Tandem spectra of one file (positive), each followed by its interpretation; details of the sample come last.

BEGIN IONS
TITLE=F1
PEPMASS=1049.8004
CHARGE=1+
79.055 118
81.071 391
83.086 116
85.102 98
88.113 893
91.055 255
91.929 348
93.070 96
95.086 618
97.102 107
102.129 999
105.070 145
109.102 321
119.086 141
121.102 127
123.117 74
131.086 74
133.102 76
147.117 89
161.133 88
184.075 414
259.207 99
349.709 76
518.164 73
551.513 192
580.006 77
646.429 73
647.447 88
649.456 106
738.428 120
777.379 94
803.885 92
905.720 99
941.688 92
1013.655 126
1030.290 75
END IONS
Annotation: Small ions: 109.102 C8H13+, 102.129 C6H16N+, 95.086 C7H11+, 88.113 C5H14N+, 81.071 C6H9+. It comes off at 15.5 min.

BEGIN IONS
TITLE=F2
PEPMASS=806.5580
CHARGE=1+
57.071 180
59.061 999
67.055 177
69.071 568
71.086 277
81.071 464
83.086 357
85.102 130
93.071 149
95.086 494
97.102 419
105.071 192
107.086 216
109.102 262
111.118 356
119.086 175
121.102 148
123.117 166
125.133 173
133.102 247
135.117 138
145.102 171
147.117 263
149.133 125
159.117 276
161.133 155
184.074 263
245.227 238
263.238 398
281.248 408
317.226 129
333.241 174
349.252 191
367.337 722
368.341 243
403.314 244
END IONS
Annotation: Small ions: 97.102 C7H13+, 95.086 C7H11+, 81.071 C6H9+, 69.071 C5H9+, 59.061 C2H7N2+. It comes off at 15.4 min.

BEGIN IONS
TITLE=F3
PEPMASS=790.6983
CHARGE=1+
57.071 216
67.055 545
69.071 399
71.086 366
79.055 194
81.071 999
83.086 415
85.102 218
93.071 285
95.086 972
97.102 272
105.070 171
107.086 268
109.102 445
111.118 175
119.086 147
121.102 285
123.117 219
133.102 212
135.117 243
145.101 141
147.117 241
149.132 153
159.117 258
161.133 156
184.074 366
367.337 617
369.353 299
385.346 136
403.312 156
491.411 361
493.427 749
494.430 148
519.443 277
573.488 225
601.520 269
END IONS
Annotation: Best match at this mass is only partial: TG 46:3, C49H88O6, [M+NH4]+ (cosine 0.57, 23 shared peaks). Small ions: 109.102 C8H13+, 95.086 C7H11+, 83.086 C6H11+, 81.071 C6H9+, 67.055 C5H7+. It comes off at 15.5 min.

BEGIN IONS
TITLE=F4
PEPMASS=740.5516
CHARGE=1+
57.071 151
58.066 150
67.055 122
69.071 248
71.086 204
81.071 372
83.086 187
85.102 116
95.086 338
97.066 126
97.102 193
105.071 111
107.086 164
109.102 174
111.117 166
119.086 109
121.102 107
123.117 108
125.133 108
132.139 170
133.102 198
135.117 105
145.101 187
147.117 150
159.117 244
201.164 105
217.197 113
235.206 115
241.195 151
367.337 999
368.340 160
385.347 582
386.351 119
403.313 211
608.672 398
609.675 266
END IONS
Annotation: Small ions: 97.102 C7H13+, 95.086 C7H11+, 81.071 C6H9+, 71.086 C5H11+, 69.071 C5H9+. It comes off at 15.5 min.

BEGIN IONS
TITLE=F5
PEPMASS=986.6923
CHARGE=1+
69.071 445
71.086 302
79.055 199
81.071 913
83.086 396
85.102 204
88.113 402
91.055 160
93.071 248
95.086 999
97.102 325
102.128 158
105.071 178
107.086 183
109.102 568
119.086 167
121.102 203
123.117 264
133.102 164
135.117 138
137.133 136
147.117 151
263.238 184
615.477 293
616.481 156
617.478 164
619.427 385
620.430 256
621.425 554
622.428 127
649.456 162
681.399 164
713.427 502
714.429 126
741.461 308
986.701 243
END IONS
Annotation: Small ions: 109.102 C8H13+, 95.086 C7H11+, 88.113 C5H14N+, 81.071 C6H9+, 69.071 C5H9+. It comes off at 15.4 min.

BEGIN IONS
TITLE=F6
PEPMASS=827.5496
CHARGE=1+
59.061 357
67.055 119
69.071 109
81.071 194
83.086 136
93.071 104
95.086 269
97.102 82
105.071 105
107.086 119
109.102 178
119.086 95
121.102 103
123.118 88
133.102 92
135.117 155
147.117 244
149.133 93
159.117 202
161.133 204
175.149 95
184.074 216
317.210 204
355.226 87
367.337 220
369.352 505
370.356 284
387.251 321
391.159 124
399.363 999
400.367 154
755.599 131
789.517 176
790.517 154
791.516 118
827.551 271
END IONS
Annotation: Small ions: 159.117 C12H15+, 109.102 C8H13+, 95.086 C7H11+, 81.071 C6H9+, 59.061 C2H7N2+. It comes off at 15.4 min.

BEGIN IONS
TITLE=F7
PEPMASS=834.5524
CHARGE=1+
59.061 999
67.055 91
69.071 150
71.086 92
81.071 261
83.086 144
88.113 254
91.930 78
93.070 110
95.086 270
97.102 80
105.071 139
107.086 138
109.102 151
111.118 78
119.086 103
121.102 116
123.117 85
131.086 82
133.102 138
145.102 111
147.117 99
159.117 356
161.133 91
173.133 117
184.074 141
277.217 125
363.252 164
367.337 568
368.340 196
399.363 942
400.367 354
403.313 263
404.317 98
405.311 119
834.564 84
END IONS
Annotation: Small ions: 109.102 C8H13+, 95.086 C7H11+, 88.113 C5H14N+, 81.071 C6H9+, 59.061 C2H7N2+. It comes off at 15.5 min.

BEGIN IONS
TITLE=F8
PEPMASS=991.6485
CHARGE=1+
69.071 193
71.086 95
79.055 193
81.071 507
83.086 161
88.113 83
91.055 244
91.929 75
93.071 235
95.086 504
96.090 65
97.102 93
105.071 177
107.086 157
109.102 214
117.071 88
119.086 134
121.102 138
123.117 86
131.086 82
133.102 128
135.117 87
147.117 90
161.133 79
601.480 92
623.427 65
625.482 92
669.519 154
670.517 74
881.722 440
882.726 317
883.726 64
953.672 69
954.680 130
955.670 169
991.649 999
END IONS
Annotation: Small ions: 109.102 C8H13+, 95.086 C7H11+, 93.071 C7H9+, 91.055 C7H7+, 81.071 C6H9+. It comes off at 15.5 min.

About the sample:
Organism: Homo sapiens
Mass spectrometer: Q-Exactive
Preparation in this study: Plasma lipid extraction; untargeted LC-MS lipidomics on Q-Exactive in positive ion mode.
Method: positive mode LC-MS, Q-Exactive
Material: plasma
Clinical group: normal control
Title: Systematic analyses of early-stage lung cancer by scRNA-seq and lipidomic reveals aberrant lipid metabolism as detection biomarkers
